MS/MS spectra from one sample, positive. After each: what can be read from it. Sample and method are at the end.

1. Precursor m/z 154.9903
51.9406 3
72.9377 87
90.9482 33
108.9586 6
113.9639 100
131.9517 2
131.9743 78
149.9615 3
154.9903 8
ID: Likely inorganic or metal-containing ion. Estimated probability 0.80. Retention 7.9 min.

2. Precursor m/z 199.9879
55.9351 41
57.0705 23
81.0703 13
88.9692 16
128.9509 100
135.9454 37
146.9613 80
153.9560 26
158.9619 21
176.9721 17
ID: Likely inorganic or metal-containing ion. Estimated probability 0.80. Retention 7.9 min.

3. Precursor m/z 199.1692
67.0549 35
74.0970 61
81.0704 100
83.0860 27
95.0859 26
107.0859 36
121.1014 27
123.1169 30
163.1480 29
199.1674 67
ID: Neutral losses: 2 H2O to 163.1480. Fragments with one fitting formula: 123.1169 C9H15+, 95.0859 C7H11+, 83.0860 C6H11+, 81.0704 C6H9+, 67.0549 C5H7+. Retention 7.9 min.

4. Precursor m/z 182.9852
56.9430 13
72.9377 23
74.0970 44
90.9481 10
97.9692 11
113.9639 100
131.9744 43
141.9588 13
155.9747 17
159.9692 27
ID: Likely inorganic or metal-containing ion. Estimated probability 0.80. Retention 7.9 min.

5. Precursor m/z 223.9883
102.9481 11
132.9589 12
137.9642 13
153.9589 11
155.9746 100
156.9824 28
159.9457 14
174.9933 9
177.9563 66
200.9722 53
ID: Likely inorganic or metal-containing ion. Estimated probability 0.80. Retention 8.1 min.

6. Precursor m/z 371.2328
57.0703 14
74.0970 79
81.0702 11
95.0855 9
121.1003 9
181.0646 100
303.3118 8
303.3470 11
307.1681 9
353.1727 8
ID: Tentative composition C22H31N2O3+. Estimated probability 0.76. Retention 8.1 min.
Peak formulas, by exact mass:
- 57.0703: C4H9+
- 74.0970: C4H12N+
- 81.0702: C6H9+
- 95.0855: C7H11+
- 181.0646: C13H9O+

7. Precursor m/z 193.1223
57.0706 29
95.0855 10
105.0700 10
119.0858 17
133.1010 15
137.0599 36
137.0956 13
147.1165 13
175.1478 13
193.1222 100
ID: C12H17O2+; most likely C12H16O2 as [M+H]+. No structure assigned. Estimated probability 0.75. Retention 8.1 min.
Peak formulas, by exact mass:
- 57.0706: C4H9+
- 95.0855: C7H11+ (C5H6O2 lost)
- 105.0700: C8H9+ (C4H8O2 lost)
- 119.0858: C9H11+ (C3H6O2 lost)
- 133.1010: C10H13+ (C2H4O2 lost)
- 137.0599: C8H9O2+ (C4H8 lost)
- 137.0956: C9H13O+ (C3H4O lost)
- 147.1165: C11H15+ (CH2O2 lost)
- 193.1222: C12H17O2+ (precursor)

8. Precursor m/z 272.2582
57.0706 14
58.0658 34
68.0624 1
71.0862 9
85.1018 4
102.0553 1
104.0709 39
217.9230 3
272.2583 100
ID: [M+H]+ of C16H33NO2; probably 2-(Dodecyldimethylammonio)acetate, CCCCCCCCCCCC[N+](C)(C)CC(=O)[O-] or a near isomer. Likely class: Carboxylic acids and derivatives. Estimated probability 0.82. Retention 8.1 min.
Peak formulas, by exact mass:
- 57.0706: C4H9+
- 58.0658: C3H8N+
- 71.0862: C5H11+
- 85.1018: C6H13+
- 104.0709: C4H10NO2+
- 272.2583: C16H34NO2+ (precursor)
Structure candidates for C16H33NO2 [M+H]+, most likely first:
- 2-(Dodecyldimethylammonio)acetate, CCCCCCCCCCCC[N+](C)(C)CC(=O)[O-]: 0.82
- none of these: 0.18

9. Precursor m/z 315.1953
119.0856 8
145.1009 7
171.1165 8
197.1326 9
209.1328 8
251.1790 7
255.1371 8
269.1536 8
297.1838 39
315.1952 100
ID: Ion formula C20H27O3+; adduct and structure open. Estimated probability 1.00. Retention 8.1 min.
Peak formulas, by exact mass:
- 119.0856: C9H11+
- 145.1009: C11H13+
- 171.1165: C13H15+
- 197.1326: C15H17+
- 209.1328: C16H17+
- 269.1536: C18H21O2+ (C2H6O lost)
- 315.1952: C20H27O3+ (precursor)

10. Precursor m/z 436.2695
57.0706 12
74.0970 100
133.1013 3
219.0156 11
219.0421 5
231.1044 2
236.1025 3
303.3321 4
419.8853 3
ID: Tentative composition C24H38NO6+. Another ion of the same compound would help confirm this. Estimated probability 0.67. Retention 8.1 min.
Peak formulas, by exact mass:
- 57.0706: C4H9+
- 74.0970: C4H12N+

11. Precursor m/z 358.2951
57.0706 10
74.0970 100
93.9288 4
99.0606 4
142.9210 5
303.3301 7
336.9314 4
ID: Tentative composition C20H40NO4+. Estimated probability 0.86. Retention 8.1 min.
Peak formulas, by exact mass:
- 57.0706: C4H9+
- 74.0970: C4H12N+

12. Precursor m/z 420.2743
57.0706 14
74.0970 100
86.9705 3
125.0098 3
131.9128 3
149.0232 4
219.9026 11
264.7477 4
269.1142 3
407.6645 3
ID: Tentative composition C24H38NO5+. Another ion of the same compound would help confirm this. Estimated probability 0.78. Retention 8.1 min.
Peak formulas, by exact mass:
- 57.0706: C4H9+
- 74.0970: C4H12N+

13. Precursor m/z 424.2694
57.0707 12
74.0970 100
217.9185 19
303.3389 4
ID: Tentative composition C23H38NO6+. This scan alone may not settle the call. Estimated probability 0.85. Retention 8.2 min.
Peak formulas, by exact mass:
- 57.0707: C4H9+
- 74.0970: C4H12N+

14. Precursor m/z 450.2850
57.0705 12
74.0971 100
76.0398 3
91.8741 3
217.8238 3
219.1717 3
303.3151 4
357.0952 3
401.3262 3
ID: Fragments with one fitting formula: 74.0971 C4H12N+. Formula candidates: C25H40NO6+, score 0.41. Retention 8.2 min.

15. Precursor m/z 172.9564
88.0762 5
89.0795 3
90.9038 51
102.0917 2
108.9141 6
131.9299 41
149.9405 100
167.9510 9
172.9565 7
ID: Likely inorganic or metal-containing ion. Estimated probability 0.80. Retention 8.3 min.

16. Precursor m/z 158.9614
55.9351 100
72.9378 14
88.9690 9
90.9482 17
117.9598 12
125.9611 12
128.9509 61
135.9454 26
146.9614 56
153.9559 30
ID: Likely inorganic or metal-containing ion. Estimated probability 0.80. Retention 8.3 min.

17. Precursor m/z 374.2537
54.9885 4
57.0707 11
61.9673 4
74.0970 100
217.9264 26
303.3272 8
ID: Tentative composition C19H36NO6+. Estimated probability 0.79. Retention 8.3 min.
Peak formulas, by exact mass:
- 57.0707: C4H9+
- 74.0970: C4H12N+

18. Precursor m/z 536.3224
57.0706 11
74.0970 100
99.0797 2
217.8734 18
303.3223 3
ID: Fragments with one fitting formula: 74.0970 C4H12N+. Formula candidates: C29H46NO8+, score 0.20. Retention 8.4 min.

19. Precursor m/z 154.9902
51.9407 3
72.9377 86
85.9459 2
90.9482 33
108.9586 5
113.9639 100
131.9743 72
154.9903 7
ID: Likely inorganic or metal-containing ion. Estimated probability 0.80. Retention 8.4 min.

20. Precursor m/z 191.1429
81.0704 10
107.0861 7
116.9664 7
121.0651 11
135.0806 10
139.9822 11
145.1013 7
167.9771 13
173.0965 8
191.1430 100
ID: Ion formula C13H19O+; adduct and structure open. Estimated probability 0.98. Retention 8.5 min.
Peak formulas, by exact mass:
- 81.0704: C6H9+
- 107.0861: C8H11+ (C5H8O lost)
- 121.0651: C8H9O+ (C5H10 lost)
- 135.0806: C9H11O+ (C4H8 lost)
- 145.1013: C11H13+ (C2H6O lost)
- 191.1430: C13H19O+ (precursor)

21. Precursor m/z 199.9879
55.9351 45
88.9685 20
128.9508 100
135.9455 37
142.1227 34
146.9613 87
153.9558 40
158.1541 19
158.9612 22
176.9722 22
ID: Likely inorganic or metal-containing ion. Estimated probability 0.80. Retention 8.5 min.

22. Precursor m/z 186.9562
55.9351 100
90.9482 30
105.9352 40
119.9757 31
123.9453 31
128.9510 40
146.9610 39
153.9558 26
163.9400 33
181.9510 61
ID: Likely inorganic or metal-containing ion. Estimated probability 0.80. Retention 8.5 min.

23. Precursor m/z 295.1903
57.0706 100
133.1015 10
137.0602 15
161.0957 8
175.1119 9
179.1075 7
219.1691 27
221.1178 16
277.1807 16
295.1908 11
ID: [M+H]+ of C17H26O4; a weak lead is CC(C)(C)C1=CC(O)(CCC(=O)O)C=C(C(C)(C)C)C1=O or something close to it. Estimated probability 0.56. Retention 8.5 min.
Peak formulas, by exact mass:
- 57.0706: C4H9+
- 133.1015: C10H13+
- 137.0602: C8H9O2+
- 161.0957: C11H13O+
- 175.1119: C12H15O+
- 179.1075: C11H15O2+
- 221.1178: C13H17O3+ (C4H10O lost)
- 277.1807: C17H25O3+ (H2O lost)
- 295.1908: C17H27O4+ (precursor)
Structure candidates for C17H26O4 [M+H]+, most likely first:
- CC(C)(C)C1=CC(O)(CCC(=O)O)C=C(C(C)(C)C)C1=O: 0.24
- none of these: 0.76

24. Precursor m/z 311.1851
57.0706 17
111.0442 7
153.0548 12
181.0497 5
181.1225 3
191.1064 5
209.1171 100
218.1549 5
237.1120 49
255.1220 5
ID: C17H27O5+; most likely C17H26O5 as [M+H]+. No structure assigned. Estimated probability 0.88. Retention 8.6 min.
Peak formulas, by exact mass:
- 57.0706: C4H9+
- 111.0442: C6H7O2+
- 153.0548: C8H9O3+
- 181.0497: C9H9O4+
- 191.1064: C12H15O2+
- 209.1171: C12H17O3+
- 237.1120: C13H17O4+ (C4H10O lost)

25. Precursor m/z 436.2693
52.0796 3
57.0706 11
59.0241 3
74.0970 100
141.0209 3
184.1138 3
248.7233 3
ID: Fragments with one fitting formula: 74.0970 C4H12N+. Formula candidates: C24H38NO6+, score 0.36. Retention 8.6 min.

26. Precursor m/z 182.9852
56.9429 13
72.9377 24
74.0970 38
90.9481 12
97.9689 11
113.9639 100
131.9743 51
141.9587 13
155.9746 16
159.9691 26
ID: Likely inorganic or metal-containing ion. Estimated probability 0.80. Retention 8.6 min.

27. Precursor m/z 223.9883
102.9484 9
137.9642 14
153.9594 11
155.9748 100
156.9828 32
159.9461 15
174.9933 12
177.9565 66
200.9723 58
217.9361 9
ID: Likely inorganic or metal-containing ion. Estimated probability 0.80. Retention 8.6 min.

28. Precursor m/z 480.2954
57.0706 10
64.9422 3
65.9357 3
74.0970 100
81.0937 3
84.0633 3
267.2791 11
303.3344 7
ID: Tentative composition C26H42NO7+. This scan alone may not settle the call. Estimated probability 0.71. Retention 8.6 min.
Peak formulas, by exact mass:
- 57.0706: C4H9+
- 74.0970: C4H12N+

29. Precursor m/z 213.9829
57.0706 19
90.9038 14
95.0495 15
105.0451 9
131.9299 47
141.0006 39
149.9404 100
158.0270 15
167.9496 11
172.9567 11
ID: Likely inorganic or metal-containing ion. This scan alone may not settle the call. Estimated probability 0.78. Retention 8.6 min.

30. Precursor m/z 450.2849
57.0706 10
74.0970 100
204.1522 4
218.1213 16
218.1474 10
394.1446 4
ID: Tentative composition C25H40NO6+. This scan alone may not settle the call. Estimated probability 0.70. Retention 8.7 min.
Peak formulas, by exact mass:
- 57.0706: C4H9+
- 74.0970: C4H12N+

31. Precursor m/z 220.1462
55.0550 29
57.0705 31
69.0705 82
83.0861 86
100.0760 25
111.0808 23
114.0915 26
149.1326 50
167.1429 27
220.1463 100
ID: Fragments with one fitting formula: 149.1326 C11H17+, 114.0915 C6H12NO+, 111.0808 C7H11O+, 100.0760 C5H10NO+, 83.0861 C6H11+, 69.0705 C5H9+. Retention 8.8 min.

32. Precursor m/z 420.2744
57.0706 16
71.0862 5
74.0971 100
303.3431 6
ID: Tentative composition C24H38NO5+. This scan alone may not settle the call. Estimated probability 0.78. Retention 8.8 min.
Peak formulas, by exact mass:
- 57.0706: C4H9+
- 71.0862: C5H11+
- 74.0971: C4H12N+

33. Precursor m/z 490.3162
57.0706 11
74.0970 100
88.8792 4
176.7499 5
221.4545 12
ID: Tentative composition C28H44NO6+. Likely class: Prenol lipids. Estimated probability 0.64. Retention 8.8 min.
Peak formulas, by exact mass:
- 57.0706: C4H9+
- 74.0970: C4H12N+

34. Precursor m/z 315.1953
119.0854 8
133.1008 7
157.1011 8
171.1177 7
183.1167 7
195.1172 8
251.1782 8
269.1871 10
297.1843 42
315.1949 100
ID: Ion formula C20H27O3+; adduct and structure open. Estimated probability 1.00. Retention 8.9 min.
Peak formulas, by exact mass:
- 119.0854: C9H11+
- 133.1008: C10H13+
- 157.1011: C12H13+
- 171.1177: C13H15+
- 183.1167: C14H15+
- 195.1172: C15H15+
- 315.1949: C20H27O3+ (precursor)

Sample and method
Source given for the study: environmental samples
Acquired on: Q Exactive
Study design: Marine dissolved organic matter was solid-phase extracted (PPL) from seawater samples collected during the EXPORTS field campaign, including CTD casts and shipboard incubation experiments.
Method: LC-MS/MS positive mode, Q Exactive
Material: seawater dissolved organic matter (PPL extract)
Setting: shipboard incubation experiment
Project: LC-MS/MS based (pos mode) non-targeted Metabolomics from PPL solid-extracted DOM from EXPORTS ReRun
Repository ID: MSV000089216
